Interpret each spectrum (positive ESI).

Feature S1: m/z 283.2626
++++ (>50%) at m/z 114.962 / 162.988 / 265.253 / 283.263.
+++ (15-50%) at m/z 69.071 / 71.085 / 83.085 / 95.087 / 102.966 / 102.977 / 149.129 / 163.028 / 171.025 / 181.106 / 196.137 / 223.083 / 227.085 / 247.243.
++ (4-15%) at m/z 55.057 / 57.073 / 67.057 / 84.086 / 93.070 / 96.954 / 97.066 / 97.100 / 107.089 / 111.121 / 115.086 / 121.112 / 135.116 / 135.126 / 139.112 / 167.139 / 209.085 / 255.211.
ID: Ion C18H35O2+, likely [M+H]+ of C18H34O2; structure open. tR 3.0 min.

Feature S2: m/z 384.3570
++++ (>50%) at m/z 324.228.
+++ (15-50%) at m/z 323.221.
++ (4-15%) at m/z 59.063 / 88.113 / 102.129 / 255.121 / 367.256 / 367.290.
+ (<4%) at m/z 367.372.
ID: Low-mass fragments fit 102.129 C6H16N+, 88.113 C5H14N+. No formula scored well. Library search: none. tR 3.0 min.

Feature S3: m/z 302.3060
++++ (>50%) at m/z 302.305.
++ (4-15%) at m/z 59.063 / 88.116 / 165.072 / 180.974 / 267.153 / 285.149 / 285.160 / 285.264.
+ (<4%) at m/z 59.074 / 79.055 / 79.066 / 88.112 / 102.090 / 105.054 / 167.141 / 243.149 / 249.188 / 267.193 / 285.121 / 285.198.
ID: Tentative composition C18H40NO2+. This scan alone may not settle the call. tR 3.1 min.

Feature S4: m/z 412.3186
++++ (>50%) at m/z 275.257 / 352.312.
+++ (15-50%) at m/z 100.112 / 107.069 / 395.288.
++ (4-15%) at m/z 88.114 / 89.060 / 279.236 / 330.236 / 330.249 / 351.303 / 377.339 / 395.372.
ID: Low-mass fragments fit 100.112 C6H14N+, 89.060 C4H9O2+. No formula scored well. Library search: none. tR 3.1 min.

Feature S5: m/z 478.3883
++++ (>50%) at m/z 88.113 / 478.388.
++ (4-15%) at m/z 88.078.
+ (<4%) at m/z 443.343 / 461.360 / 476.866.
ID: Composition C29H52NO4+; not identified further. This scan alone may not settle the call. tR 3.0 min.

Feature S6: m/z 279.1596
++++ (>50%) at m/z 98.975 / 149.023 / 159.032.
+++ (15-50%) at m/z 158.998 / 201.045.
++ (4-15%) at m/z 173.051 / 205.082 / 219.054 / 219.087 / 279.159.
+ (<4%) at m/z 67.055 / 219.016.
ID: Probably not a sample metabolite as such: calcium adduct ion, CaC10H27N2O4+. tR 3.1 min.

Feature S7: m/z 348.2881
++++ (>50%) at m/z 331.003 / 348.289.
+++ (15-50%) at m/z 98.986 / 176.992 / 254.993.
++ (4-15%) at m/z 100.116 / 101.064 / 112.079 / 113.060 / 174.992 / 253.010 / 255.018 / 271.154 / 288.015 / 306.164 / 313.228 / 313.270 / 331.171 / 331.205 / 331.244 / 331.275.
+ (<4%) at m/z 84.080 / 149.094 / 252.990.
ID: Tentative composition C20H39NNaO2+. Another ion of the same compound would help confirm this. Much of the strong signal is not assigned to this ion. tR 3.1 min.

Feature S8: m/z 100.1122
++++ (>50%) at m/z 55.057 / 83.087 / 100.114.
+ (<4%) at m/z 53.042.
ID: Composition C6H14N+; not identified further. tR 3.1 min.

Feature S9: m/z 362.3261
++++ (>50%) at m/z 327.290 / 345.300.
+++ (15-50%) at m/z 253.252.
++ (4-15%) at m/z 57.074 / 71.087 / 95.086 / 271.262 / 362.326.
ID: Likely the lipid MG 17:0 (C20H40O4, [M+NH4]+). tR 3.2 min.
Peaks: 362.326 C20H44NO4+ (precursor); 345.300 C20H41O4+; 327.290 C20H39O3+; 271.262 C17H35O2+; 253.252 C17H33O+; 95.086 C7H11+

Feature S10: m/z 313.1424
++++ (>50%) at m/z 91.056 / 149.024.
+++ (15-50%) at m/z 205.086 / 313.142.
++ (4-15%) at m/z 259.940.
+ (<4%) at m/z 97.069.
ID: [M+H]+ of C19H20O4; probably Benzyl butyl phthalate, CCCCOC(=O)c1ccccc1C(=O)OCc1ccccc1 or a near isomer. This scan alone may not settle the call. tR 3.2 min.
Peaks: 313.142 C19H21O4+ (precursor); 205.086 C12H13O3+; 149.024 C8H5O3+
Chance of each structure for C19H20O4 [M+H]+: Benzyl butyl phthalate, CCCCOC(=O)c1ccccc1C(=O)OCc1ccccc1 (84%); something else (16%)

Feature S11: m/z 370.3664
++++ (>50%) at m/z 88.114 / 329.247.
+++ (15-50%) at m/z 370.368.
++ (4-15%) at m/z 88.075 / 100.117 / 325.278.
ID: Composition C23H48NO2+; not identified further. This scan alone may not settle the call. tR 3.0 min.

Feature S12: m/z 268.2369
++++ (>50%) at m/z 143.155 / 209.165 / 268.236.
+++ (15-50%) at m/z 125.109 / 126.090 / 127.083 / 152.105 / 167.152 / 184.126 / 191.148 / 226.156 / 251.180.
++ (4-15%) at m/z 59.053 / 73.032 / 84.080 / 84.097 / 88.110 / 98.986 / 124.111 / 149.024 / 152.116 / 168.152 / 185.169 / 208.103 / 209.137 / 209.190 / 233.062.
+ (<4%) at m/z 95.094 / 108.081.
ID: Mass differences fit C3H9N to 209.165. Low-mass fragments fit 143.155 C8H19N2+, 84.080 C5H10N+. No formula scored well. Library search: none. tR 3.0 min.

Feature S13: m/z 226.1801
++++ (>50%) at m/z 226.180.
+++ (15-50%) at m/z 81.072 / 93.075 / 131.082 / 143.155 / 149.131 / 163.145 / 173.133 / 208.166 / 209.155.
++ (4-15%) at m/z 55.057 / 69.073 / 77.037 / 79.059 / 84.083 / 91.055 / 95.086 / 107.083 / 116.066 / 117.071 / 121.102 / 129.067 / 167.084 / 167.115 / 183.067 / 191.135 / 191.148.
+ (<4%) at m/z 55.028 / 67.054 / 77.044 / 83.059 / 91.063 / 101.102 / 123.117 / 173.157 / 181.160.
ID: Composition C13H24NO2+; not identified further. tR 3.0 min.

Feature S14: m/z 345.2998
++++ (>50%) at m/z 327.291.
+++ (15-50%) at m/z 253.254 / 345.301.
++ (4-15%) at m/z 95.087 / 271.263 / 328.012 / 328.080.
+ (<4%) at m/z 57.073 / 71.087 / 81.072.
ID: A weak lead: MG 17:0, C20H40O4, [M+H]+. This scan alone may not settle the call. tR 3.2 min.
Peaks: 345.301 C20H41O4+ (precursor); 327.291 C20H39O3+; 271.263 C17H35O2+; 253.254 C17H33O+

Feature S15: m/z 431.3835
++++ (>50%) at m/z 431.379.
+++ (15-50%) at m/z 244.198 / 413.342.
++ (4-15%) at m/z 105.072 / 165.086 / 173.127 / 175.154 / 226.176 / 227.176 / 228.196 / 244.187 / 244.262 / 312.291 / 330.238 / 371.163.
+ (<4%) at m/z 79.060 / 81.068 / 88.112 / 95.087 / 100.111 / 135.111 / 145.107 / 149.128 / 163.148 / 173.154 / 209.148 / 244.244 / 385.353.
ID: Low-mass fragments fit 163.148 C12H19+, 149.128 C6H17N2O2+, 88.112 C5H14N+. No formula scored well. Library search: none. tR 3.1 min.

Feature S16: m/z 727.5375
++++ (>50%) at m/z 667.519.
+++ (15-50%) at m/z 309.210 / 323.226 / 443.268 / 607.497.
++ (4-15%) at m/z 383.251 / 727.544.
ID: Mass differences fit C2H4O2 to 667.519. Ranked ion formulas (unconfirmed): C40H76N2O7P+ (score 0.25, explains 100%); C38H81O8P2+ (score 0.24, explains 100%). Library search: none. tR 3.2 min.

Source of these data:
Run type: pooled QC
Title: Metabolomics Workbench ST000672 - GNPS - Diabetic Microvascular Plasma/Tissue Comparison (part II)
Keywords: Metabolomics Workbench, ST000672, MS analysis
